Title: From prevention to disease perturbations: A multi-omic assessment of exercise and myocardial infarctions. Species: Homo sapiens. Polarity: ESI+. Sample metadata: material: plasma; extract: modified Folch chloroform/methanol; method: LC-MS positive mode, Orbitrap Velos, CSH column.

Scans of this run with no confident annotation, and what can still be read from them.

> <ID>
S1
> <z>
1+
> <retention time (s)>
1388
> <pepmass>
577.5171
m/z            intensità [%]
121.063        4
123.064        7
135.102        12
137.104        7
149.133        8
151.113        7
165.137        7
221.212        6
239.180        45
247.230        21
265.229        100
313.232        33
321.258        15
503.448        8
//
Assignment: Tentative composition C37H69O4+. Much of the strong signal is not assigned to this ion.

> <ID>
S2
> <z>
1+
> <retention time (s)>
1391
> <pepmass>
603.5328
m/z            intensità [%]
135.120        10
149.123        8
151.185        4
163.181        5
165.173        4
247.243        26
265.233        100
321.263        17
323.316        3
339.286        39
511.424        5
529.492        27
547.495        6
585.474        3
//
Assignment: Tentative composition C39H71O4+. Much of the strong signal is not assigned to this ion.

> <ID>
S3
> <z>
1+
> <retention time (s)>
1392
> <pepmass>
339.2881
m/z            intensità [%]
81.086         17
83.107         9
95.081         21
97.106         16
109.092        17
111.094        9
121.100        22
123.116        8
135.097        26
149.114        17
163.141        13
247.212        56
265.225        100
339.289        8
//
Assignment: Ion formula C21H39O3+; adduct and structure open. This scan alone may not settle the call. Much of the strong signal is not assigned to this ion.

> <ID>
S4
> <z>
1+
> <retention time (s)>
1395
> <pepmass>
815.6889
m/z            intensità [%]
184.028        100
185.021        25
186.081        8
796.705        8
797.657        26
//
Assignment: A weak lead: SM 42:2;O2, C47H93N2O6P, [M+H]+. What was isolated is the M+2 isotope of that ion. Estimated probability 0.56.

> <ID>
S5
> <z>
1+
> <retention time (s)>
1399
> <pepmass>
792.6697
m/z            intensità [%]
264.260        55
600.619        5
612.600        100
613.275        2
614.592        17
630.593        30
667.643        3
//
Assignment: Ion formula C48H90NO7+; adduct and structure open. This scan alone may not settle the call.

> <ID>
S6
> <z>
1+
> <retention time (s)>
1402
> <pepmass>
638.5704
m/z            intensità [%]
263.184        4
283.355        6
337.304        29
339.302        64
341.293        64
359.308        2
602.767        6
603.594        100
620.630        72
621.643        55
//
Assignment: Ion formula C39H76NO5+; adduct and structure open. This scan alone may not settle the call. Much of the strong signal is not assigned to this ion.

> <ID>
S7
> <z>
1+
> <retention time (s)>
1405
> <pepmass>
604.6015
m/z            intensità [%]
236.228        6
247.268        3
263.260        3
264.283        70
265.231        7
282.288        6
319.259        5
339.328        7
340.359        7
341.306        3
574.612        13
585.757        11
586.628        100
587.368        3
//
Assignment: Ion formula C40H78NO2+; adduct and structure open. This scan alone may not settle the call. Much of the strong signal is not assigned to this ion.

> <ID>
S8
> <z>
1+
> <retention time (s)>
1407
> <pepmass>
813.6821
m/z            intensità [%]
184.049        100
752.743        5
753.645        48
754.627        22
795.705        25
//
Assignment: Likely the lipid SM 42:2;O2 (C47H93N2O6P, [M+H]+). This scan alone may not settle the call. Estimated probability 0.82.
